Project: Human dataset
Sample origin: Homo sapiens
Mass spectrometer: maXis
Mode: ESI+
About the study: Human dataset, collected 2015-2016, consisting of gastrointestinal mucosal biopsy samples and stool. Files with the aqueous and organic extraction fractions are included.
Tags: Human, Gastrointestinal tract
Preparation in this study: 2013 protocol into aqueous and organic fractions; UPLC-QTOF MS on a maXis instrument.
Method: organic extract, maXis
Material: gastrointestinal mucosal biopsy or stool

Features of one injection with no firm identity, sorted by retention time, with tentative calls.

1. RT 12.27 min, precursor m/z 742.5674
95.088	3
109.105	4
121.105	3
123.121	3
135.122	3
137.138	2
149.137	3
151.153	3
163.154	3
184.080	20
263.248	7
265.262	7
306.291	5
308.305	5
337.287	5
339.302	6	C25H39+
601.542	100
602.546	41
603.553	14
604.561	3
605.573	8
Identity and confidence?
Best ion formula, uncertain: C42H81NO7P+. This scan alone may not settle the call.

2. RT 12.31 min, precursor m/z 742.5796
95.091	3
109.107	4
111.123	3
121.107	2
123.124	3
135.124	3
149.140	3
153.136	2
163.157	3
184.084	17
247.256	5
263.252	7
265.267	8
306.295	6
308.312	4
337.292	4
339.308	5
601.553	100	C40H73O3+
602.556	43
603.562	14
604.570	2
605.582	8
Which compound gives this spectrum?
Best ion formula, uncertain: C42H81NO7P+.

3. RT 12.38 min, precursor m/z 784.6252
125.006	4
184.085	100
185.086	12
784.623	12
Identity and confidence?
Best ion formula, uncertain: C45H87NO7P+.

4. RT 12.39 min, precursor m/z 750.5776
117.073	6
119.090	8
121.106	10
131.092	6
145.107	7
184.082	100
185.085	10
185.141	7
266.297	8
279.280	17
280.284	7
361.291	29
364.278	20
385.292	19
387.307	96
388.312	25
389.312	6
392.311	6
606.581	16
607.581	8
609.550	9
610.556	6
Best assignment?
Small ions: 145.107 C5H13N4O+.

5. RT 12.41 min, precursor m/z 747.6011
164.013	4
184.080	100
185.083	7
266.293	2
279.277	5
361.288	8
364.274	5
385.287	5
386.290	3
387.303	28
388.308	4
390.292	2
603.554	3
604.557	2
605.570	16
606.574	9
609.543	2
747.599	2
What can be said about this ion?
Formula candidates: C41H84N2O7P+, score 0.21.

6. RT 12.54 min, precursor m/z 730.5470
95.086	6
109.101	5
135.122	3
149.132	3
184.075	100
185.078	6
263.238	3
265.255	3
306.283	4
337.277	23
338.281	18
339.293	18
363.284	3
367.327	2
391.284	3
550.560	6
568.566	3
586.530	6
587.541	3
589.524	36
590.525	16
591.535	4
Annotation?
Precursor loses C2H8NO4P to 589.524. Small ions: 95.086 C7H11+.

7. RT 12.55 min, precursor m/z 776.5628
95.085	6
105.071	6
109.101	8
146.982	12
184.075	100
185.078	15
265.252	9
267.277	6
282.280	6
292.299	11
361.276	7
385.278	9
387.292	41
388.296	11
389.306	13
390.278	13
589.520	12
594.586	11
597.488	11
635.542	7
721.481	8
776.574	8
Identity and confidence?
Small ions: 109.101 C8H13+, 105.071 C8H9+, 95.085 C7H11+.

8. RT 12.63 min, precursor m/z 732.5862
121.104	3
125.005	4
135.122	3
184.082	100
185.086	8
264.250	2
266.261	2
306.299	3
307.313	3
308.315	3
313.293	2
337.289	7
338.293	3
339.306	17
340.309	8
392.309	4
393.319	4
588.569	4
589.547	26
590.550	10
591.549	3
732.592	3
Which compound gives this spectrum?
Composition C41H83NO7P+; not identified further. This scan alone may not settle the call.

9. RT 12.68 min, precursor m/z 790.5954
184.083	100
185.086	11
341.322	3
605.579	15
606.580	10	C39H76NO3+
651.565	4	C37H80O6P+
788.649	5
Best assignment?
Probably PS O-37:1, C43H84NO9P, as [M+H]+. This scan alone may not settle the call.

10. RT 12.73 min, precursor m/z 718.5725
95.089	3
109.108	2
121.107	3
123.123	3
135.122	2
184.082	30
185.086	3
221.237	2
237.235	2
239.247	6
247.253	3
265.265	8
308.309	5
313.288	5	C23H37+
339.305	4	C25H39+
577.546	100
578.548	31
579.552	10
Best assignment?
Best ion formula, uncertain: C40H81NO7P+. This scan alone may not settle the call.

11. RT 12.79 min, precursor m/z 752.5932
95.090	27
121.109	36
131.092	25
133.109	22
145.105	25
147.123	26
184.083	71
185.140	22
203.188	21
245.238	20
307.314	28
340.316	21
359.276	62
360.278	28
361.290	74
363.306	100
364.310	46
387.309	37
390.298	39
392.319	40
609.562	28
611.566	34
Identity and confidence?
Small ions: 147.123 C5H15N4O+.

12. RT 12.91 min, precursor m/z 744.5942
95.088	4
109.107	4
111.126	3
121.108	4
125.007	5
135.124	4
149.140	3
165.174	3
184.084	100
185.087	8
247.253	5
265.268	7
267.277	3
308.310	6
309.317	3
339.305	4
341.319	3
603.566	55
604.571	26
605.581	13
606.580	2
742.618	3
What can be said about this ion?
Best ion formula, uncertain: C42H83NO7P+. This scan alone may not settle the call. Some main peaks are unassigned, so the spectrum may be mixed.

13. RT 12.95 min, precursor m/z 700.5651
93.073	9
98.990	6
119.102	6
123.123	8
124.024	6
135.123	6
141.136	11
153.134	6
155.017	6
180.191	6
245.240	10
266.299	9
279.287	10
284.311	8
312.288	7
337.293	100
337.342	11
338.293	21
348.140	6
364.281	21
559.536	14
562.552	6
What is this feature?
Best ion formula, uncertain: C40H78NO8+. This scan alone may not settle the call. Some main peaks are unassigned, so the spectrum may be mixed.

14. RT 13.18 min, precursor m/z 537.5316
117.088	6
125.939	5
185.036	6
226.206	6
233.110	5
235.892	6
258.111	7
264.265	11
281.293	14	C18H37N2+
282.277	100	C18H36NO+
283.280	29
284.287	8
285.288	7	C17H37N2O+
287.268	5	C16H35N2O2+
299.303	13	C18H39N2O+
309.329	7
311.293	7	C20H39O2+
320.802	6
535.212	5
535.317	12
535.395	10
537.533	8	C34H69N2O2+ precursor
Which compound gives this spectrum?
Tentatively N-[2-(hexadecanoylamino)ethyl]hexadecanamide, CCCCCCCCCCCCCCCC(=O)NCCNC(=O)CCCCCCCCCCCCCCC or a related isomer (C34H68N2O2, [M+H]+). Likely class: Fatty Acyls. This scan alone may not settle the call.
Possible structures for C34H68N2O2 [M+H]+ (probability): N-[2-(hexadecanoylamino)ethyl]hexadecanamide, CCCCCCCCCCCCCCCC(=O)NCCNC(=O)CCCCCCCCCCCCCCC 58% | none of these 42%

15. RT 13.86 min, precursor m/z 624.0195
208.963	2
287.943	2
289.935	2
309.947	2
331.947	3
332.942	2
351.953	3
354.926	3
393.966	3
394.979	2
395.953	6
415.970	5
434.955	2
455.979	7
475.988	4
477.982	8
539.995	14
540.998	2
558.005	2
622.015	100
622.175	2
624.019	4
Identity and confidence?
Likely inorganic or metal-containing ion.

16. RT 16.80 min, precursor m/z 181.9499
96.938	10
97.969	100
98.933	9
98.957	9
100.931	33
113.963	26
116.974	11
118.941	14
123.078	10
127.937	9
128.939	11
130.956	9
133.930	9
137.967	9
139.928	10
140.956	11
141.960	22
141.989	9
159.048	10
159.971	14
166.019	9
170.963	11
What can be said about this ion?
Likely inorganic or metal-containing ion. This scan alone may not settle the call.
